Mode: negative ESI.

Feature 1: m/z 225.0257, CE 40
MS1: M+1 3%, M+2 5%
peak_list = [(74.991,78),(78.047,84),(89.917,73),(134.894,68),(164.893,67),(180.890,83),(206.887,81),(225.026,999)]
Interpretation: Reads as inorganic or metal-containing ion. It comes off at 11 s.

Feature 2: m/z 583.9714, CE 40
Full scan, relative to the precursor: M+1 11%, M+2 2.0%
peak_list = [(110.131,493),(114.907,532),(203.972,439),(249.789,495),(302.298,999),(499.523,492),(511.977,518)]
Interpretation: Reads as inorganic or metal-containing ion. It comes off at 22 s.

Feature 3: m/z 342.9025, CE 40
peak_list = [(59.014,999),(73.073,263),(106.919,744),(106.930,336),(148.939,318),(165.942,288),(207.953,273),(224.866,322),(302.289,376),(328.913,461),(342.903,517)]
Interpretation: Reads as inorganic or metal-containing ion. It comes off at 34 s.

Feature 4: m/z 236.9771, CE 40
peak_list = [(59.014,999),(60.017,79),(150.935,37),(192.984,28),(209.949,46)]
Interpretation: Ranked ion formulas (unconfirmed): C7H10BrO4- (51% of fragment height). The spectrum may be mixed. It comes off at 46 s.

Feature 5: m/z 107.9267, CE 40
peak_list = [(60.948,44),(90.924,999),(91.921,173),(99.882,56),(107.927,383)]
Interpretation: Reads as inorganic or metal-containing ion. It comes off at 65 s.

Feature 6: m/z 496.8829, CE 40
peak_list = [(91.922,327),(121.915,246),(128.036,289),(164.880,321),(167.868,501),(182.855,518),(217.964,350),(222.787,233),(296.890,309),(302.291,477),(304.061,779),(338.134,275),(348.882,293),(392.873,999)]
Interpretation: Reads as inorganic or metal-containing ion. It comes off at 67 s.

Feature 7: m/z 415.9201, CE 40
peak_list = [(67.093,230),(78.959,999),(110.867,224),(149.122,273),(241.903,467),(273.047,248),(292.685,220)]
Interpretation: Reads as inorganic or metal-containing ion. It comes off at 67 s.

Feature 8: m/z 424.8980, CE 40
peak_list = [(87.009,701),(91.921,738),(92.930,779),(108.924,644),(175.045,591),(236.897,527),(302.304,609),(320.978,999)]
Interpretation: Reads as inorganic or metal-containing ion. The spectrum may be mixed. It comes off at 68 s.

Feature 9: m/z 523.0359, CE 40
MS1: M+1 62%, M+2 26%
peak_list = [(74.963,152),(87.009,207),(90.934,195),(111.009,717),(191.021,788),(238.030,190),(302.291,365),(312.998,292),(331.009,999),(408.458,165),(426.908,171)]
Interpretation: Unassigned. It comes off at 68 s.

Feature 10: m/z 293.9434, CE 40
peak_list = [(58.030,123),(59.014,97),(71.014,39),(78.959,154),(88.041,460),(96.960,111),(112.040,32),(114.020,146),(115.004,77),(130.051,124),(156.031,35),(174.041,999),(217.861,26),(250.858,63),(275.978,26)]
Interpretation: Unknown. The spectrum may be mixed. It comes off at 68 s.

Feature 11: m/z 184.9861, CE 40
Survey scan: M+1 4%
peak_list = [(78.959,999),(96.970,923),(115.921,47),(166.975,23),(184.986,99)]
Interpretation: [M-H]- of C3H7O7P; best candidate, uncertain: 3-phosphoglyceric acid, O=C(O)C(O)COP(=O)(O)O. It comes off at 70 s.
Candidates for C3H7O7P [M-H]-, with the chance of each: 3-phosphoglyceric acid, O=C(O)C(O)COP(=O)(O)O: 59%; 2-phosphoglyceric acid, O=C(O)C(CO)OP(=O)(O)O: 22%; phosphono 2,3-dihydroxypropanoate, O=C(OP(=O)(O)O)C(O)CO: 3%; none of these: 16%
Peak assignments: 184.986 C3H6O7P- precursor; 96.970 H2O4P-; 78.959 O3P-

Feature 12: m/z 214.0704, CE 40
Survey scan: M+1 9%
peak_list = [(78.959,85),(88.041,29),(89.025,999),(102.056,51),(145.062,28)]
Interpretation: Unassigned. It comes off at 77 s.

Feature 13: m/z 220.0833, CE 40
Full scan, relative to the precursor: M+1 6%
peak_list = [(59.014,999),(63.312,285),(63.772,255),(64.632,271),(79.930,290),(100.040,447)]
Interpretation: Tentatively N-acetylglucosamine, CC(=O)NC1C(O)OC(CO)C(O)C1O or a related isomer (C8H15NO6, [M-H]-). It comes off at 82 s.
Candidates for C8H15NO6 [M-H]-, with the chance of each: N-acetylglucosamine, CC(=O)NC1C(O)OC(CO)C(O)C1O: 34%; N-Acetyl-D-Mannosamine, CC(=O)NC(C=O)C(O)C(O)C(O)CO: 11%; N-[(3,4,5,6-tetrahydroxyoxan-2-yl)methyl]acetamide, CC(=O)NCC1OC(O)C(O)C(O)C1O: 4%; none of these: 51%
Peak assignments: 100.040 C4H6NO2-; 59.014 C2H3O2-

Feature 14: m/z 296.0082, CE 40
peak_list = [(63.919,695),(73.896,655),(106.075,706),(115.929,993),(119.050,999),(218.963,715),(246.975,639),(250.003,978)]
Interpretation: Reads as inorganic or metal-containing ion. It comes off at 116 s.

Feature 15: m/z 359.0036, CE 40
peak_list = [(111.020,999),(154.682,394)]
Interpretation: Reads as inorganic or metal-containing ion. A better scan would help confirm this. It comes off at 123 s.

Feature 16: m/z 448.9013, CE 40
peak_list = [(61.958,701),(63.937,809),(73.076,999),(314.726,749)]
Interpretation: Reads as inorganic or metal-containing ion. It comes off at 426 s.

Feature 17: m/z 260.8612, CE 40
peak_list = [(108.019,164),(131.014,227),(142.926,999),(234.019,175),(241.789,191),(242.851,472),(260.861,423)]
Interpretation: Reads as inorganic or metal-containing ion. It comes off at 452 s.

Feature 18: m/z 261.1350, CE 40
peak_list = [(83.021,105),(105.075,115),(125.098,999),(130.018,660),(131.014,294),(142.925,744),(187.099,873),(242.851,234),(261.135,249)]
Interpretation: Ion formula probably C12H21O6-. The spectrum may be mixed. It comes off at 495 s.
Peak assignments: 261.135 C12H21O6- precursor; 187.099 C9H15O4-; 125.098 C8H13O-

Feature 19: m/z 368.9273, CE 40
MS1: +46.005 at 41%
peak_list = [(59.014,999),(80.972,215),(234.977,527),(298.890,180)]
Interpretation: Reads as inorganic or metal-containing ion. It comes off at 544 s.

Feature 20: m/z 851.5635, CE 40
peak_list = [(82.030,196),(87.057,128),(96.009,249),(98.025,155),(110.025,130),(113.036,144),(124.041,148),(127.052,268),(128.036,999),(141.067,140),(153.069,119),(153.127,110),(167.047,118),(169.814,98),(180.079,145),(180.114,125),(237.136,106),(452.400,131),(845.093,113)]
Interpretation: No annotation. The spectrum may be mixed. It comes off at 584 s.

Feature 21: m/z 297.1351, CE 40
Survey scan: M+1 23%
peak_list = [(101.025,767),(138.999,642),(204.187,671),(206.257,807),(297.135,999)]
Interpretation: Composition C15H21O6-; not identified further. A better scan would help confirm this. It comes off at 601 s.

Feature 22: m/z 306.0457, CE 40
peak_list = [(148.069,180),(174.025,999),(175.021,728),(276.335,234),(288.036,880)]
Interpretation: Precursor loses H2O to 288.036. Ranked ion formulas (unconfirmed): C14H10ClFN3O2- (75% of fragment height). It comes off at 615 s.

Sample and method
Organism: Mus musculus
Instrument: Thermo Q Exactive HF hybrid Orbitrap
Study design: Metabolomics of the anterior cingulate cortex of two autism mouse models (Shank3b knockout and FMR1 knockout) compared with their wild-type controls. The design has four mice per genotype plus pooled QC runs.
Genotype: FMR1 knockout
Material: anterior cingulate cortex
Run details: sample source: Anterior Cingulate Cortex; treatment: KO; chromatography: Reversed phase; Thermo Hypersil GOLD aQ (100 x 2.1mm,1.9um)
Dataset: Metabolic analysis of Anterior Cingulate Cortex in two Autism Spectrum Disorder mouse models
